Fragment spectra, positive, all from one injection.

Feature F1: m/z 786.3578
{"mass": [95.0497, 151.0749, 161.0964, 191.1035, 203.1455, 231.1365, 347.1177, 361.1074, 362.1148, 363.1122, 736.3381, 754.3298, 755.3359, 786.3591], "intensity": [226, 198, 125, 121, 120, 359, 123, 219, 282, 161, 200, 446, 385, 999], "label": ["C6H7O+", "C9H11O2+", "C11H13O+", "C7H15N2O4+", "", "C13H17N3O+•", "C24H15N2O+", "C22H17O5+", "C20H16N3O4+", "C24H15N2O2+", "", "C42H48N3O10+ (loss of CH4O)", "", "C43H52N3O11+ (precursor)"]}
What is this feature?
Tentatively Rifaximin, COC1C=COC2(C)Oc3c(C)c(O)c4c(O)c(c5c(nc6cc(C)ccn65)c4c3C2=O)NC(=O)C(C)=CC=CC(C)C(O)C(C)C(O)C(C)C(OC(C)=O)C1C (C43H51N3O11, [M+H]+). Estimated probability 0.66. Retention 4.9 min.
Possible structures for C43H51N3O11 [M+H]+ (probability): Rifaximin, COC1C=COC2(C)Oc3c(C)c(O)c4c(O)c(c5c(nc6cc(C)ccn65)c4c3C2=O)NC(=O)C(C)=CC=CC(C)C(O)C(C)C(O)C(C)C(OC(C)=O)C1C, p=66%; COC1C=COC2(C)Oc3c(C)c(O)c4c(c3C2=O)C(N)=C(Nc2ccccc2)C(=NC(=O)C(C)=CC=CC(C)C(O)C(C)C(O)C(C)C(OC(C)=O)C1C)C4=O, p=12%; CCc1ccn2c(c1)nc1c3c4c5cc(O)c3c(O)c(c12)NC(=O)C(C)=CC=CC(C)C(O)C(C)C(O)C(C)C(OC(C)=O)C(C)C(OC)C=COC(C)(O5)C4=O, p=5%; COC1C=COC2(C)Oc3c(C)c(O)c4c(O)c(c5c(nc6ccc(C)cn65)c4c3C2=O)NC(=O)C(C)=CC=CC(C)C(O)C(C)C(O)C(C)C(OC(C)=O)C1C, p=3%; not listed, p=14%

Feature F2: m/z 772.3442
{"mass": [107.0827, 123.0795, 151.0720, 153.0884, 163.1100, 179.1080, 347.1029, 362.1119, 363.1175, 695.3225, 754.3325, 755.3391, 770.3624, 772.3500], "intensity": [128, 125, 172, 93, 244, 98, 138, 300, 92, 92, 317, 168, 117, 999], "label": ["", "", "C4H11N2O4+", "", "C9H13N3+•", "", "C20H15N2O4+", "C20H16N3O4+", "", "", "C42H48N3O10+ (loss of H2O)", "C42H49N3O10+•", "", "C42H50N3O11+ (precursor)"]}
Best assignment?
C42H50N3O11+; most likely C42H49N3O11 as [M+H]+. No structure assigned. Class: Macrolactams. Estimated probability 0.80. Retention 4.9 min.
Possible structures for C42H49N3O11 [M+H]+ (probability): COC1C=COC2(C)Oc3c(C)c(O)c4c(O)c(c5c(nc6ccccn65)c4c3C2=O)NC(=O)C(C)=CC=CC(C)C(O)C(C)C(O)C(C)C(OC(C)=O)C1C, p=29%; COC1C=COC2(C)Oc3c(C)c(O)c4c(O)c(c5c(nc6cc(C)ccn65)c4c3C2=O)NC(=O)C(C)=CC=CC(C)C(O)C(C)C(O)CC(C)(OC(C)=O)C1, p=8%; COC1C=COC2(C)Oc3c(C)c(O)c4c(O)c(c5c(nc6cc(C)ccn65)c4c3C2=O)NC(=O)C(C)=CC=CC(C)C(O)C(C)C(O)CC(OC(C)=O)C1C, p=8%; COC1C=COC2(C)Oc3c(C)c(O)c4c(O)c(c5c(nc6cc(C)ccn65)c4c3C2=O)NC(=O)C(C)=CC=CC(C)C(O)C(C)C(O)C(C)C(OC(C)=O)C1, p=7%; CC(=O)OC1C(C)C(O)C=COC2(C)Oc3c(C)c(O)c4c(O)c(c5c(nc6cc(C)ccn65)c4c3C2=O)NC(=O)C(C)=CC=CC(C)C(O)C(C)C(O)C1C (in silico), p=3%; not listed, p=45%

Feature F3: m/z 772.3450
{"mass": [123.0809, 135.0829, 145.1019, 151.0753, 163.1127, 175.1127, 191.1072, 347.0992, 361.1078, 362.1159, 694.3132, 754.3338, 755.3303, 772.3444], "intensity": [105, 137, 132, 394, 138, 100, 109, 102, 69, 315, 83, 354, 207, 999], "label": ["C8H11O+", "", "C11H13+", "C9H11O2+", "C11H15O+", "C12H15O+", "C12H15O2+", "C14H19O10+", "C22H17O5+", "", "C40H44N3O8+ (loss of C2H6O3)", "C42H48N3O10+ (loss of H2O)", "", "C42H50N3O11+ (precursor)"]}
Annotation?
C42H50N3O11+; most likely C42H49N3O11 as [M+H]+. No structure assigned. Class: Macrolactams. Estimated probability 0.82. Retention 4.9 min.
Possible structures for C42H49N3O11 [M+H]+ (probability): COC1C=COC2(C)Oc3c(C)c(O)c4c(O)c(c5c(nc6ccccn65)c4c3C2=O)NC(=O)C(C)=CC=CC(C)C(O)C(C)C(O)C(C)C(OC(C)=O)C1C, p=14%; COC1C=COC2(C)Oc3c(C)c(O)c4c(O)c(c5c(nc6cc(C)ccn65)c4c3C2=O)NC(=O)C(C)=CC=CC(C)C(O)C(C)C(O)C(C)C(OC(C)=O)C1, p=13%; COC1C=COC2(C)Oc3c(C)c(O)c4c(O)c(c5c(nc6cc(C)ccn65)c4c3C2=O)NC(=O)C(C)=CC=CC(C)C(O)C(C)C(O)CC(OC(C)=O)C1C, p=12%; COC1C=COC2(C)Oc3c(C)c(O)c4c(O)c(c5c(nc6cc(C)ccn65)c4c3C2=O)NC(=O)C(C)=CC=CC(C)C(O)C(C)C(O)CC(C)(OC(C)=O)C1, p=7%; CC(=O)OC1C(C)C(O)C=COC2(C)Oc3c(C)c(O)c4c(O)c(c5c(nc6cc(C)ccn65)c4c3C2=O)NC(=O)C(C)=CC=CC(C)C(O)C(C)C(O)C1C (in silico), p=3%; not listed, p=51%

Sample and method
Organism or sample type: Homo sapiens
Instrument: maXis impact HD
Study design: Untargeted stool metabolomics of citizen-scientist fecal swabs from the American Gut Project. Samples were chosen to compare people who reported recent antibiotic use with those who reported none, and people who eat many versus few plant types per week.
Material: stool (fecal swab)
Method: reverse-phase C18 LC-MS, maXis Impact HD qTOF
Extract: 90% ethanol-water
Project: American Gut Phase 1 - Metabolomics
Tags: human, stool, fecal, metabolome
